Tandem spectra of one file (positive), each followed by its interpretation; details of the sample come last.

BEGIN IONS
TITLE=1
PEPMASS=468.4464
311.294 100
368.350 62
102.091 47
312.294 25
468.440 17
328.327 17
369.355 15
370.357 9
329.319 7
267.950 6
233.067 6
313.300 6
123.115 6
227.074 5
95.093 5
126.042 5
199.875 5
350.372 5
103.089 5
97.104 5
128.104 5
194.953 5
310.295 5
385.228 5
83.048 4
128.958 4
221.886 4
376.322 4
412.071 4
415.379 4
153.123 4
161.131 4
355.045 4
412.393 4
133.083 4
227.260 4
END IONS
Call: Tentatively CCCCCCCCCCCCCCCCCC(=O)OCCN1C(C)(C)CC(O)CC1(C)C or a related isomer (C29H57NO3, [M+H]+). Likely class: Fatty Acyls. A better scan would help confirm this. Eluted at 6.4 min.
Annotated peaks: 83.048 = C5H7O+ | 102.091 = C5H12NO+ | 123.115 = C9H15+ | 161.131 = C12H17+ | 311.294 = C20H39O2+ | 368.350 = C23H46NO2+ | 468.440 = C29H58NO3+ (precursor)
Chance of each structure for C29H57NO3 [M+H]+: CCCCCCCCCCCCCCCCCC(=O)OCCN1C(C)(C)CC(O)CC1(C)C, p=0.69 | other, p=0.31

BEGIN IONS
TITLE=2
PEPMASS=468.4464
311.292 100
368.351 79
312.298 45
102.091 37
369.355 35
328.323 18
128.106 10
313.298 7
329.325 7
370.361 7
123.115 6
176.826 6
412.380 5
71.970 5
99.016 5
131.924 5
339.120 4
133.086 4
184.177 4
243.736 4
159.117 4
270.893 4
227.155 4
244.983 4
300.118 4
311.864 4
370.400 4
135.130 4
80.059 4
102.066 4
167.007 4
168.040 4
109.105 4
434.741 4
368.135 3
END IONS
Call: Tentatively CCCCCCCCCCCCCCCCCC(=O)OCCN1C(C)(C)CC(O)CC1(C)C or a related isomer (C29H57NO3, [M+H]+). Likely class: Fatty Acyls. Eluted at 6.4 min.
Annotated peaks: 102.091 = C5H12NO+ | 123.115 = C9H15+ | 128.106 = C7H14NO+ | 311.292 = C20H39O2+ | 328.323 = C20H42NO2+ | 368.351 = C23H46NO2+ | 412.380 = C25H50NO3+
Chance of each structure for C29H57NO3 [M+H]+: CCCCCCCCCCCCCCCCCC(=O)OCCN1C(C)(C)CC(O)CC1(C)C, p=0.60 | other, p=0.40

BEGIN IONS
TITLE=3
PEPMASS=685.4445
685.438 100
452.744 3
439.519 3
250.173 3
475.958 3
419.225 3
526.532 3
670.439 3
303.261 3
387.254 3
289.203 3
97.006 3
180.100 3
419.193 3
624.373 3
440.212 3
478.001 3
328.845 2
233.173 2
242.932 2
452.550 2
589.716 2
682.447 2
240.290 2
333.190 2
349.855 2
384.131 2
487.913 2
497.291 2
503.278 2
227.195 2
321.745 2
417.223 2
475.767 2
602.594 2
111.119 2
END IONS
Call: Ion formula probably C42H63NaO4P+. Another ion of the same compound would help confirm this. Eluted at 7.4 min.

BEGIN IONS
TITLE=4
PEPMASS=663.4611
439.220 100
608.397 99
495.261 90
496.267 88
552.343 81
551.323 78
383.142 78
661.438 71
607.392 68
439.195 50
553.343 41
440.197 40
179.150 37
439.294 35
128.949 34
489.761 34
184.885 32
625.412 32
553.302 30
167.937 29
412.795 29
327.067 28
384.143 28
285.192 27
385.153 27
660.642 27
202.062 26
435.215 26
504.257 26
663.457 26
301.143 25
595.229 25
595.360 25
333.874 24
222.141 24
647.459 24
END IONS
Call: Ion formula probably C42H64O4P+. A better scan would help confirm this. Eluted at 7.5 min.

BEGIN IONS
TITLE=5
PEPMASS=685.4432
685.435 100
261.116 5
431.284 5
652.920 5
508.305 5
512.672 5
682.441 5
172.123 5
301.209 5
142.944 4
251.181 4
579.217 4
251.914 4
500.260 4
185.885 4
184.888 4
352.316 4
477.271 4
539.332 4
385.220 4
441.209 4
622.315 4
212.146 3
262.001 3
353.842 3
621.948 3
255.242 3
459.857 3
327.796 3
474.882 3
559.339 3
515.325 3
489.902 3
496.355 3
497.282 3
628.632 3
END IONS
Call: Ion formula probably C42H63NaO4P+. Another ion of the same compound would help confirm this. Eluted at 7.4 min.

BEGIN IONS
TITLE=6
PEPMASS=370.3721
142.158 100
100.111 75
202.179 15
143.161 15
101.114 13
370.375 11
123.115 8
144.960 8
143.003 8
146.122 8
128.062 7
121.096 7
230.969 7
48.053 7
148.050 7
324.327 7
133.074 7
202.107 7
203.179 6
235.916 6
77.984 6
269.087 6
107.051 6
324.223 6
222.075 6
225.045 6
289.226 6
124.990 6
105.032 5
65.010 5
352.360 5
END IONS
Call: Ion formula probably C23H48NO2+. A better scan would help confirm this. Eluted at 6.0 min.
Annotated peaks: 100.111 = C6H14N+ | 123.115 = C9H15+ | 142.158 = C9H20N+ | 202.179 = C11H24NO2+ | 203.179 = C15H23+ | 324.327 = C21H42NO+ | 352.360 = C23H46NO+

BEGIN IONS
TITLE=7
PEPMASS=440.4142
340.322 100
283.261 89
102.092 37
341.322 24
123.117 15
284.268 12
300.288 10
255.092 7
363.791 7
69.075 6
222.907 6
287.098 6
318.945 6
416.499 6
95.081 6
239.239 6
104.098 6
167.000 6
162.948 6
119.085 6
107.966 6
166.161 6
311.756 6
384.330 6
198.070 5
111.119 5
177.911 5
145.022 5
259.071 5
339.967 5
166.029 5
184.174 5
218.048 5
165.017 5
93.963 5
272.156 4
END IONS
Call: C27H54NO3+; most likely C27H53NO3 as [M+H]+. No structure assigned. Eluted at 6.0 min.
Annotated peaks: 102.092 = C5H12NO+ | 119.085 = C9H11+ | 123.117 = C9H15+ | 239.239 = C16H31O+ | 283.261 = C18H35O2+ | 300.288 = C18H38NO2+ | 340.322 = C21H42NO2+
Chance of each structure for C27H53NO3 [M+H]+: CCCCCCCCCCCCCCCC(=O)OCCN1C(C)(C)CC(O)CC1(C)C (in silico), p=0.22 | other, p=0.78

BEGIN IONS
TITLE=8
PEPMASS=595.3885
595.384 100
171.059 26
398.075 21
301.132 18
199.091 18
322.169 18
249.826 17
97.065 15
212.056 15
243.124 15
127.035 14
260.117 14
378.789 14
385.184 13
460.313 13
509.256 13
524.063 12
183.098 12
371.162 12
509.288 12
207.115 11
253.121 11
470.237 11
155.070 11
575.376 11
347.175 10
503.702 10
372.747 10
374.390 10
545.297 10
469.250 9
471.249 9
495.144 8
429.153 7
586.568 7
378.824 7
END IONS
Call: Ion formula probably C33H55O9+. A better scan would help confirm this. Much of the strong signal is not assigned to this ion. Eluted at 6.2 min.

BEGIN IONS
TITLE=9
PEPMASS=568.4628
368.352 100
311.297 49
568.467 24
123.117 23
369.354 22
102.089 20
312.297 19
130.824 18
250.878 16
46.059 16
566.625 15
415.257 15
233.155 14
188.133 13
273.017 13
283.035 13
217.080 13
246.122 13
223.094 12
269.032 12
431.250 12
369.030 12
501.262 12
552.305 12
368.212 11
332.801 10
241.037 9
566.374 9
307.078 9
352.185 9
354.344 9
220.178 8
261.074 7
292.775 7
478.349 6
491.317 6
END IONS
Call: Ion formula probably C33H62NO6+. A better scan would help confirm this. Eluted at 6.5 min.

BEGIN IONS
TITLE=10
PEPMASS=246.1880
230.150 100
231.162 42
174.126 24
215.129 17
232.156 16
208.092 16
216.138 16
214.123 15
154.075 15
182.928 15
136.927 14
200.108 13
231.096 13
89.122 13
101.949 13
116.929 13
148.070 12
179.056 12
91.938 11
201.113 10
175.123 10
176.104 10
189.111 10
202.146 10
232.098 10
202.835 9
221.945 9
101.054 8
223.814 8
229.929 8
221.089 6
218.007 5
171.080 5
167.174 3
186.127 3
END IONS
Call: Ion formula probably C16H24NO+. A better scan would help confirm this. Much of the strong signal is not assigned to this ion. Eluted at 6.5 min.

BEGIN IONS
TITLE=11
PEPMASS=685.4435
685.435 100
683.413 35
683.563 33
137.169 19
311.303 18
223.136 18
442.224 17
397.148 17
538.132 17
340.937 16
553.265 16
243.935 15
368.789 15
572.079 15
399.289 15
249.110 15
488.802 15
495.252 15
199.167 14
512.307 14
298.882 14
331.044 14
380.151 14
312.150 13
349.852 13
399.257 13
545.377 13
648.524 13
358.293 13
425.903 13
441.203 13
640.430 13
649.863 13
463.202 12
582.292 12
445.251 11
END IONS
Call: Ion formula probably C42H63NaO4P+. Another ion of the same compound would help confirm this. Eluted at 7.2 min.

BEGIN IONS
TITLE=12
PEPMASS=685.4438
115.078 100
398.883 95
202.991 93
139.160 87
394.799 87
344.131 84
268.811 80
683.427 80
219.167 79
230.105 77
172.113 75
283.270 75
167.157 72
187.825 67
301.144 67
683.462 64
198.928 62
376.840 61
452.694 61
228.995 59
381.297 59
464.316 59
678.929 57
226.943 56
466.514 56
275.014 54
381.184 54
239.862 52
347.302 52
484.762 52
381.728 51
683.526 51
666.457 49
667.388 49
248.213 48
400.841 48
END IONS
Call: Ion formula probably C42H63NaO4P+. Another ion of the same compound would help confirm this. Eluted at 7.3 min.

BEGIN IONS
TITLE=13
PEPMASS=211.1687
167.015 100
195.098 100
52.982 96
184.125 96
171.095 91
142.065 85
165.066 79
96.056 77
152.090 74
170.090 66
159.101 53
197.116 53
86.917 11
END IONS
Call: Ion formula probably C9H19N6+. Much of the strong signal is not assigned to this ion. Eluted at 6.7 min.

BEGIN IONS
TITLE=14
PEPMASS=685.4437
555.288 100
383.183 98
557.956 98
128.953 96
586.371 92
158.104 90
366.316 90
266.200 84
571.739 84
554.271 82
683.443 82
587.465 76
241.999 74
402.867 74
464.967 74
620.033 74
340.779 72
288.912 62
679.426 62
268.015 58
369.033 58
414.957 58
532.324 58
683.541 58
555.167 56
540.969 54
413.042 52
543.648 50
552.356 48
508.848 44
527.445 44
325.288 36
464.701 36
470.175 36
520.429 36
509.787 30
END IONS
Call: Ion formula probably C42H63NaO4P+. Another ion of the same compound would help confirm this. Much of the strong signal is not assigned to this ion. Eluted at 7.0 min.

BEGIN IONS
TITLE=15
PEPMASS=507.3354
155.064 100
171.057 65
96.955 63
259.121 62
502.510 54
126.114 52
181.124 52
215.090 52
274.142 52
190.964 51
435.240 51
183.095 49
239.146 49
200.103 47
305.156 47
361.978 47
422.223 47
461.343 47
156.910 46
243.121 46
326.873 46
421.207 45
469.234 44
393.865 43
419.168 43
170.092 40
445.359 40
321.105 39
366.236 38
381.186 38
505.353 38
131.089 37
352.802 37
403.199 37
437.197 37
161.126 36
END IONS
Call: Ion formula probably C29H47O7+. A better scan would help confirm this. Eluted at 6.2 min.

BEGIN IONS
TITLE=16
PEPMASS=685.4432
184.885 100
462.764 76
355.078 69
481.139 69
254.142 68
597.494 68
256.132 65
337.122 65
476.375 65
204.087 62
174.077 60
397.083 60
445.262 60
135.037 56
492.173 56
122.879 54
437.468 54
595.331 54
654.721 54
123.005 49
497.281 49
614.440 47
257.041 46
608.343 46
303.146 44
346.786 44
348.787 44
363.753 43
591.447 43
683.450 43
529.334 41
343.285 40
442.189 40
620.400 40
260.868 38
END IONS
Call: Ion formula probably C42H63NaO4P+. Another ion of the same compound would help confirm this. Eluted at 7.3 min.

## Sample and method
Instrument: maXis
Run details: run type: standard; extract: methanol; dose: 10 µM
Data set: NIH Pharmacologically Active Library
MassIVE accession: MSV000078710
